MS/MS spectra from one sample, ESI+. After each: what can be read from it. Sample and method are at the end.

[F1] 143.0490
55.0552 4
56.9430 12
57.9425 9
58.9427 5
65.0384 7
72.9369 12
97.0915 5
115.0542 100 C9H7+ (loss of CO)
127.0520 5
128.0607 4
-> Ion formula probably C10H7O+. Retention 9.5 min.

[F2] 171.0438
43.0191 6
69.0685 5
79.9520 11
94.9740 7
97.9386 17
98.9431 5
115.0539 100 C9H7+ (loss of C2O2)
141.0701 6
143.0479 18 C10H7O+ (loss of CO)
156.0916 6
-> Likely formula C11H6O2 ([M+H]+, ion C11H7O2+). Retention 9.5 min.

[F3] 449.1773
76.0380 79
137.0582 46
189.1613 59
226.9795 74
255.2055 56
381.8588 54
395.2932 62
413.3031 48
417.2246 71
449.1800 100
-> By mass alone: 76.0380 C2H6NO2+. Retention 9.5 min.

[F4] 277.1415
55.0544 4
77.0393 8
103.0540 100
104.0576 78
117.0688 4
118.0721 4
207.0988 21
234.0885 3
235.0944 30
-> Neutral losses: C3H6 to 235.0944. By mass alone: 103.0540 C8H7+, 77.0393 C6H5+. Retention 9.5 min.

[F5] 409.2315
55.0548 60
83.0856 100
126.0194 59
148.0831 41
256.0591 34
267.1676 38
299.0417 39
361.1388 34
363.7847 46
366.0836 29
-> By mass alone: 126.0194 C5H4NO3+, 83.0856 C6H11+, 55.0548 C4H7+. Retention 9.5 min.

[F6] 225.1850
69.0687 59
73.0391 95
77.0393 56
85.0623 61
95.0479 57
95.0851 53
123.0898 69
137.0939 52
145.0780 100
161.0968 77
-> Ion formula probably C14H25O2+. Much of the strong signal is not assigned to this ion. Retention 9.5 min.

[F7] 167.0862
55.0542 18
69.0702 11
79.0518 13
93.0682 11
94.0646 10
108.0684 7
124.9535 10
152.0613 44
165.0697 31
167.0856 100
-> The ion is C13H11+. Retention 9.6 min.

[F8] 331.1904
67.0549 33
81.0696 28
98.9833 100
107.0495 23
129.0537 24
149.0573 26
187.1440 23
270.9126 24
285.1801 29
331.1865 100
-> By mass alone: 107.0495 C7H7O+, 81.0696 C6H9+, 67.0549 C5H7+. Retention 9.6 min.

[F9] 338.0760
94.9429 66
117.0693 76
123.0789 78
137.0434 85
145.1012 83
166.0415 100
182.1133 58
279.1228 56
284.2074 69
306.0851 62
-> By mass alone: 117.0693 C9H9+. Retention 9.6 min.

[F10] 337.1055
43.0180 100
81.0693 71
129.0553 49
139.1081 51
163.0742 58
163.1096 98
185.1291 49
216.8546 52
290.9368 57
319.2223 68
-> By mass alone: 81.0693 C6H9+, 43.0180 C2H3O+. Retention 9.6 min.

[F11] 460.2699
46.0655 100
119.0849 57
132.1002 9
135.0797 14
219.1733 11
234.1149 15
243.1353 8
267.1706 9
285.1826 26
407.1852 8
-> By mass alone: 119.0849 C9H11+, 46.0655 C2H8N+. Retention 9.6 min.

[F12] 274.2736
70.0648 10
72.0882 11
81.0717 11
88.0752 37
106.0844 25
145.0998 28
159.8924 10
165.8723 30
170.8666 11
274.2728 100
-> Ion formula probably C16H36NO2+. Retention 9.6 min.

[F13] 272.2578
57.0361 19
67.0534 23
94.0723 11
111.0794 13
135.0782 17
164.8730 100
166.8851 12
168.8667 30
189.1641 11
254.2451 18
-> Ion formula probably C16H34NO2+. Much of the strong signal is not assigned to this ion. Retention 9.7 min.

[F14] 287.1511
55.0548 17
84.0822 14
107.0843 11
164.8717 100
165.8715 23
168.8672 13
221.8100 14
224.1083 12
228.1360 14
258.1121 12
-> By mass alone: 55.0548 C4H7+. Retention 9.7 min.

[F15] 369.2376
60.0803 12 C3H10N+
83.0860 10 C6H11+
85.0285 100 C4H5O2+
91.0538 7 C7H7+
93.0689 7 C7H9+
149.1284 9 C6H17N2O2+
238.1395 8
305.2202 8 C18H29N2O2+ (loss of CH2O2 + H2O)
311.2166 10
369.2365 10 C19H33N2O5+ (precursor)
-> Likely formula C19H32N2O5 ([M+H]+, ion C19H33N2O5+). Retention 9.7 min.

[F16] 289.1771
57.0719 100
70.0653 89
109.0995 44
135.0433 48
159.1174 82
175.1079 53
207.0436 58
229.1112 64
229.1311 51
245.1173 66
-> By mass alone: 70.0653 C4H8N+. Retention 9.7 min.

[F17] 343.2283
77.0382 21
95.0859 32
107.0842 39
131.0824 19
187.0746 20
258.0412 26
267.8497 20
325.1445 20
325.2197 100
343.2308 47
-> Ion formula probably C22H31O3+. Retention 9.7 min.

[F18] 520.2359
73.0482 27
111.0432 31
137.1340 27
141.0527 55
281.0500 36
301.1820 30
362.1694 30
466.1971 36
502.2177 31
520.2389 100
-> No annotation. Retention 9.8 min.

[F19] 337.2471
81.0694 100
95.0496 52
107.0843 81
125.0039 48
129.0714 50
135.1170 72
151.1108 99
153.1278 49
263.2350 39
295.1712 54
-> Tentative formulas, best first: C19H33N2O3+ 0.12. By mass alone: 153.1278 C10H17O+, 135.1170 C10H15+, 95.0496 C6H7O+, 81.0694 C6H9+. Retention 9.8 min.

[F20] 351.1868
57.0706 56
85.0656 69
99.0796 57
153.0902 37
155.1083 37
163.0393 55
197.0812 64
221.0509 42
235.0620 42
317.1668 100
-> By mass alone: 85.0656 C5H9O+, 57.0706 C4H9+. Retention 9.8 min.

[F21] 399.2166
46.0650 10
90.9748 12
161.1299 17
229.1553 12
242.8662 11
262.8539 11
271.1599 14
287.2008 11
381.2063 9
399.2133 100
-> Neutral losses: H2O to 381.2063. By mass alone: 46.0650 C2H8N+. Retention 9.8 min.

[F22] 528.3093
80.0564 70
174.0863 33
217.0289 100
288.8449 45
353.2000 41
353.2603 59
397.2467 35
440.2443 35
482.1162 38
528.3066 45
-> By mass alone: 174.0863 C6H12N3O3+. Retention 9.8 min.

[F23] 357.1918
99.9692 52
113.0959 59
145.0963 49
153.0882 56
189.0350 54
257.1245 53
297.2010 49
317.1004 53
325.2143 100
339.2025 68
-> By mass alone: 145.0963 C6H13N2O2+. Retention 9.9 min.

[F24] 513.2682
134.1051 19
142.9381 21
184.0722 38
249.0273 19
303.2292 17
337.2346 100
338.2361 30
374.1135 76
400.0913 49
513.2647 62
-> Neutral losses: C6H8O6 to 337.2346. Retention 9.9 min.

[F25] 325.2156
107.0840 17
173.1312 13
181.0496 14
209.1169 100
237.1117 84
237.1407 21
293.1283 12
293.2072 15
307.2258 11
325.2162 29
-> No confident match or formula. Retention 9.9 min.

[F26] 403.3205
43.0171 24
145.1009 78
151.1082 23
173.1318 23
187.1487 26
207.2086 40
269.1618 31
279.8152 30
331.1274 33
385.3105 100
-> The ion is C26H43O3+. Retention 9.9 min.

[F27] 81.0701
41.0389 100 C3H5+ (loss of C3H4)
53.0388 93 C4H5+ (loss of C2H4)
55.0544 6 C4H7+ (loss of C2H2)
62.9627 58
63.0864 8
77.0402 45
79.0539 24
81.0707 9 C6H9+ (precursor)
-> Ion formula probably C6H9+. Retention 9.9 min.

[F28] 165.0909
41.0379 19 C3H5+ (loss of C7H8O2)
45.0344 17 C2H5O+ (loss of C8H8O)
79.0548 33 C6H7+ (loss of C4H6O2)
81.0334 19 C5H5O+ (loss of C5H8O)
91.0538 100 C7H7+ (loss of C3H6O2)
105.0318 23
105.0686 23 C8H9+ (loss of C2H4O2)
109.1006 19 C8H13+ (loss of C2O2)
129.0706 18 C10H9+ (loss of 2 H2O)
137.0587 22 C8H9O2+ (loss of C2H4)
-> Likely formula C10H12O2 ([M+H]+, ion C10H13O2+). Retention 9.9 min.
Ranked candidates for C10H12O2 [M+H]+: 4-phenylbutyric acid, O=C(O)CCCc1ccccc1, p=0.16; not listed, p=0.84

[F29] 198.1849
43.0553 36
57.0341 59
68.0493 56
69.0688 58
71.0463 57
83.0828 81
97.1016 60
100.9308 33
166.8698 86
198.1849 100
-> Likely formula C12H23NO ([M+H]+, ion C12H24NO+). Retention 9.9 min.

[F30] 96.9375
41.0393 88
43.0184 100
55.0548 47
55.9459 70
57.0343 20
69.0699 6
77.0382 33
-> No annotation. Retention 10.0 min.

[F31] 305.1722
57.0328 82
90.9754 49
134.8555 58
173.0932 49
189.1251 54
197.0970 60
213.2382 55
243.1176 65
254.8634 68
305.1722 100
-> By mass alone: 57.0328 C3H5O+. Retention 10.0 min.

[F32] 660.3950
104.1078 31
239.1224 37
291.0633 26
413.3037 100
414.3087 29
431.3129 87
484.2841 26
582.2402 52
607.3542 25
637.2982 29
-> Ion formula probably C33H58NO12+. Much of the strong signal is not assigned to this ion. Retention 10.0 min.

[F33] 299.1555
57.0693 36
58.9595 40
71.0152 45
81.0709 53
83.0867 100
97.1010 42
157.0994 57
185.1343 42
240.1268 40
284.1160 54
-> By mass alone: 97.1010 C7H13+, 81.0709 C6H9+, 57.0693 C4H9+. Retention 10.0 min.

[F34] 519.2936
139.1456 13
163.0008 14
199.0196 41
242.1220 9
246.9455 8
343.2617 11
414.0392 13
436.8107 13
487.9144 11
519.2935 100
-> Ion formula probably C27H44NaO8+. Retention 10.0 min.

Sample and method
Source: Homo sapiens
MS platform: 6545 Q-TOF LC/MS
Method: reversed-phase LC
Dose: 5 uL injection
Title: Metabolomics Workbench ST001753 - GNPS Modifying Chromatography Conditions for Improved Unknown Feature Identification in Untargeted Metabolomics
